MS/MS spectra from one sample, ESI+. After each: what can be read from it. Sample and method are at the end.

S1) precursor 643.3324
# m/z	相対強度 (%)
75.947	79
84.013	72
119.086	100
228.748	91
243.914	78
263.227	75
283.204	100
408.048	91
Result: Ion formula probably C32H51O13+. This ion alone may not settle the call. Much of the strong signal is not assigned to this ion.

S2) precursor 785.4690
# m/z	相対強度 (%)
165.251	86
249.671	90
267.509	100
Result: The ion is C41H69O14+. This scan alone may not settle the call. Much of the strong signal is not assigned to this ion.

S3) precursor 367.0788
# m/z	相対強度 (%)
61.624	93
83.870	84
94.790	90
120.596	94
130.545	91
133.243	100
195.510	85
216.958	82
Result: The ion is C18H16NaO7+. This ion alone may not settle the call. Much of the strong signal is not assigned to this ion.

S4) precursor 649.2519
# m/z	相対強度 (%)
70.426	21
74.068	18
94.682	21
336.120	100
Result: [2M+Na]+ of C18H19NO4, probably feruloyltyramine, COc1cc(C=CC(=O)NCCc2ccc(O)cc2)ccc1O. Class: Phenols. This ion alone may not settle the call. Estimated probability 0.85.
Peak formulas, by exact mass: 336.120 C18H19NNaO4+

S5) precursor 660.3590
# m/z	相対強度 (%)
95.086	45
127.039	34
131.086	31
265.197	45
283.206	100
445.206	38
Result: Ion formula probably C32H54NO13+. Estimated probability 0.71.
Peak formulas, by exact mass: 95.086 C7H11+; 127.039 C6H7O3+; 131.086 C10H11+; 283.206 C20H27O+; 445.206 C21H33O10+

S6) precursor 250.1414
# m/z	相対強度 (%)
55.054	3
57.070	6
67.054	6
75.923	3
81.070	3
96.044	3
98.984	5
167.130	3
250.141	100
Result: C12H21NNaO3+; most likely C12H21NO3 as [M+Na]+. No structure assigned. This ion alone may not settle the call. Estimated probability 0.82.
Peak formulas, by exact mass: 55.054 C4H7+; 57.070 C4H9+; 67.054 C5H7+; 81.070 C6H9+; 96.044 C5H6NO+; 250.141 precursor

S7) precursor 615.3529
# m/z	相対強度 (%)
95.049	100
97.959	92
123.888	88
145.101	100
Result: Ion formula probably C35H51O9+. Estimated probability 0.52.
Structure candidates for C35H54O11 [M+H-2H2O]+, most likely first: 22% Digoxigenin bisdigitoxoside, CC1OC(OC2C(O)CC(OC3CCC4(C)C(CCC5C4CC(O)C4(C)C(C6=CC(=O)OC6)CCC54O)C3)OC2C)CC(O)C1O; 78% other
Peak formulas, by exact mass: 95.049 C6H7O+; 145.101 C11H13+

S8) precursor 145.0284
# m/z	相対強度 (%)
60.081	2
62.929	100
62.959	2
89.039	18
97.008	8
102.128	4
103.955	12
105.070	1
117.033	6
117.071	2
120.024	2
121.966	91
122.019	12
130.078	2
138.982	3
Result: The ion is C9H5O2+. Possibly formed in the source. Much of the strong signal is not assigned to this ion.

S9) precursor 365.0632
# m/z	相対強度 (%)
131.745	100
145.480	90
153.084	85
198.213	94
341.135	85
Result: Ion formula probably C18H14NaO7+. This ion alone may not settle the call. Much of the strong signal is not assigned to this ion.

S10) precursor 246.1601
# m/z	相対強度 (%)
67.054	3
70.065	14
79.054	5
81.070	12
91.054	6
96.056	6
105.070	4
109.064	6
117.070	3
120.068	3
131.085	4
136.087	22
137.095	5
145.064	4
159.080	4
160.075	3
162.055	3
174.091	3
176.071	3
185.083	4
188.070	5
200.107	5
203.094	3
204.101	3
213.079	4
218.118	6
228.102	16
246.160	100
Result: Small ions: 174.091 C11H12NO+, 160.075 C10H10NO+, 145.064 C10H9O+, 136.087 C7H10N3+, 117.070 C9H9+, 105.070 C8H9+, 96.056 C4H6N3+, 91.054 C7H7+, 81.070 C6H9+, 79.054 C6H7+, 70.065 C4H8N+, 67.054 C5H7+. Often a marker: 91.054 (benzyl or tropylium), 70.065 (proline immonium); isomers are possible.

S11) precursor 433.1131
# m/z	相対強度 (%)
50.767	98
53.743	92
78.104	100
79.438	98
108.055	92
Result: The ion is C21H21O10+. This ion alone may not settle the call. Much of the strong signal is not assigned to this ion.

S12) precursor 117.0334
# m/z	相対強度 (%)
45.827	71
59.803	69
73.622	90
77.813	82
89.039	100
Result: The ion is C8H5O+. This ion alone may not settle the call. Much of the strong signal is not assigned to this ion.

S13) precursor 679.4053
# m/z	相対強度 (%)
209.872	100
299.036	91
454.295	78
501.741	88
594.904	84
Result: Ion formula probably C37H59O11+. This ion alone may not settle the call. Much of the strong signal is not assigned to this ion.

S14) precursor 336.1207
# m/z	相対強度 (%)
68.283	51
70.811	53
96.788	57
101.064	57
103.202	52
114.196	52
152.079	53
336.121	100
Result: The ion is C18H19NNaO4+. This ion alone may not settle the call. Much of the strong signal is not assigned to this ion.

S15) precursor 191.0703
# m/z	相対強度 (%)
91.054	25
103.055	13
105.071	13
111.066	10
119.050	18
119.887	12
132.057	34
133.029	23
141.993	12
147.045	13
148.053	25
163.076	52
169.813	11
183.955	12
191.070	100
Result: [M+H-H2O]+ of C11H12O4, probably 3,4-Dimethoxycinnamic acid, COc1ccc(C=CC(=O)O)cc1OC. Class: Cinnamic acids and derivatives. Estimated probability 0.71.
Structure candidates for C11H12O4 [M+H-H2O]+, most likely first: 71% 3,4-Dimethoxycinnamic acid, COc1ccc(C=CC(=O)O)cc1OC; 3% COC=Cc1ccc(OC)c(C(=O)O)c1 (in silico); 26% other
Peak formulas, by exact mass: 91.054 C7H7+ benzyl/tropylium; 103.055 C8H7+; 105.071 C8H9+; 119.050 C8H7O+; 132.057 C9H8O+•; 133.029 C8H5O2+; 147.045 C9H7O2+ coumaroyl acylium; 148.053 C9H8O2+•; 163.076 C10H11O2+; 191.070 precursor

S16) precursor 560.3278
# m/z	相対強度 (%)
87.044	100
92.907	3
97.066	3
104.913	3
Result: Ion formula probably C24H50NO13+. Class: Carboxylic acids and derivatives. Estimated probability 0.62.
Structure candidates for C24H46O13 [M+NH4]+, most likely first: 9% COCC(OC)C(OC1OCC(OC)C(OC2OCC(OC)C(OC)C2OC)C1OC)C(COC)OC; 4% COCC(OC)C(OC)C(COC)OC1OCC(OC)C(OC2OCC(OC)C(OC)C2OC)C1OC; 3% CC(=O)OCCOCCOCCOCCOCCOCCOCCOCCOCCOCCOC(C)=O; 84% other
Peak formulas, by exact mass: 87.044 C4H7O2+

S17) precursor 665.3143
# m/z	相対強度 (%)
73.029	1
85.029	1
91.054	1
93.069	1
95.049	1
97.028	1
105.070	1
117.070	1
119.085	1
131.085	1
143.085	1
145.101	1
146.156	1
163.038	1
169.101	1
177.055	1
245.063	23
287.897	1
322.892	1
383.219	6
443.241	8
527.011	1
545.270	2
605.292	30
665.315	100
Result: Ion formula probably C32H50NaO13+. Estimated probability 0.76.
Peak formulas, by exact mass: 91.054 C7H7+; 105.070 C8H9+; 245.063 C8H14NaO7+; 383.219 C22H32NaO4+; 443.241 C24H36NaO6+; 605.292 C30H46NaO11+; 665.315 precursor

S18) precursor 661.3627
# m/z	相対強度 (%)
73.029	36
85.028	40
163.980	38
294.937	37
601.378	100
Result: Ion formula probably C32H54NO13+. What was isolated is the M+1 isotope of that ion.

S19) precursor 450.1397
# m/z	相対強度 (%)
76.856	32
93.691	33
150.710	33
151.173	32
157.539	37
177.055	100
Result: The ion is C21H24NO10+. This ion alone may not settle the call. Much of the strong signal is not assigned to this ion.
